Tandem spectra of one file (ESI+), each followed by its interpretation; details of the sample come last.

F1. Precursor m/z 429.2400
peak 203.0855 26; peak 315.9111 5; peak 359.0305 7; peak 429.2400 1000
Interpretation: Likely siloxane background ion. A better scan would help confirm this. Confidence 0.93. Retention 27.4 min. Collision energy 21.

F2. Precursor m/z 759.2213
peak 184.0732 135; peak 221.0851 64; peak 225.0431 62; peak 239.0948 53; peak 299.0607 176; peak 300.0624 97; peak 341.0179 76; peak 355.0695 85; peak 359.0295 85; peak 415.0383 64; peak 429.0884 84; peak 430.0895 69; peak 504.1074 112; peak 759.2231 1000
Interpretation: Likely siloxane background ion. A better scan would help confirm this. Confidence 0.93. Retention 27.5 min. Collision energy 21.

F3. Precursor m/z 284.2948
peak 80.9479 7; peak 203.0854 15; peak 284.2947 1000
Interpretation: Ion formula probably C18H38NO+. Possibly formed in the source. Retention 27.5 min. Collision energy 21.

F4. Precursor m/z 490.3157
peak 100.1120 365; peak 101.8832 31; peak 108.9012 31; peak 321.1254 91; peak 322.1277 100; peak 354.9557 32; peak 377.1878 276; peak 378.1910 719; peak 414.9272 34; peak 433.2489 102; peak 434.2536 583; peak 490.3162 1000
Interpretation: Composition C29H46O4P+; not identified further. What was isolated is the M+1 isotope of that ion. Retention 27.6 min. Collision energy 21.

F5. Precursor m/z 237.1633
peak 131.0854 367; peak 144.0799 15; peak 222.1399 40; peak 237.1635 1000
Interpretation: Composition C18H21+; not identified further. A better scan would help confirm this. Confidence 0.91. Retention 27.6 min. Collision energy 21.

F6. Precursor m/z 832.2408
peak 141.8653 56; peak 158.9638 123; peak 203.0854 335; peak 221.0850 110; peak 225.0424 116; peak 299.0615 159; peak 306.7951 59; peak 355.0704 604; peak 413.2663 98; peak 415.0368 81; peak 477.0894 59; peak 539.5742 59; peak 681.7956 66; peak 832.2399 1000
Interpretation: Likely siloxane background ion. Confidence 0.95. Retention 27.2 min. Collision energy 21.

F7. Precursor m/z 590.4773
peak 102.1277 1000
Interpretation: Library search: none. Tentative formulas, best first: C36H64NO5+ (51% of fragment height). Retention 27.5 min. Collision energy 21.

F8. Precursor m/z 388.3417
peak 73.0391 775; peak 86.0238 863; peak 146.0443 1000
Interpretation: Ion formula probably C22H46NO4+. This ion alone may not settle the call. Retention 27.6 min. Collision energy 21.

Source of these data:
Species: Homo sapiens; human cytomegalovirus
Mass spectrometer: Thermo Orbitrap Exploris 240
Study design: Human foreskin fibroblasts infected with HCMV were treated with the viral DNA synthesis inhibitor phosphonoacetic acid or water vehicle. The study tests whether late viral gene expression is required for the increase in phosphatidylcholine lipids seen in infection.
Time: 72 hours post infection
Treatment: HCMV infection with vehicle (water)
Material: cultured primary fibroblast cells
Method: positive mode, reversed phase C18
Strain: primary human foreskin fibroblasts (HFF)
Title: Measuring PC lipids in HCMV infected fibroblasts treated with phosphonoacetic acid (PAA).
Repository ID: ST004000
